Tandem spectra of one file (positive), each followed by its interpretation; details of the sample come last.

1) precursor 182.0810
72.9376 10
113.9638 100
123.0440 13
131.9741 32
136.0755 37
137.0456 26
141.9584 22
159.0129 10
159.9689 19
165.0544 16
Composition C9H12NO3+; not identified further. Some main peaks are unassigned, so the spectrum may be mixed. Retention time: 18 s.

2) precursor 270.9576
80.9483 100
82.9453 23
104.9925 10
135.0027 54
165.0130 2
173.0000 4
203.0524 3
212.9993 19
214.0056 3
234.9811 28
Reads as inorganic or metal-containing ion. A better scan would help confirm this. Confidence 0.78. Retention time: 18 s.

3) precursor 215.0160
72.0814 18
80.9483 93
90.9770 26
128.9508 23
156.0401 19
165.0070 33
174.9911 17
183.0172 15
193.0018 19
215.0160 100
Tentative composition C6H8NaO7+. A better scan would help confirm this. Some main peaks are unassigned, so the spectrum may be mixed. Retention time: 18 s.

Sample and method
Species: Homo sapiens
MS platform: Q Exactive
Study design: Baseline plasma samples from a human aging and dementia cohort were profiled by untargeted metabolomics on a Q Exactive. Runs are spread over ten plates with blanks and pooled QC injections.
Material: blood plasma
Dataset: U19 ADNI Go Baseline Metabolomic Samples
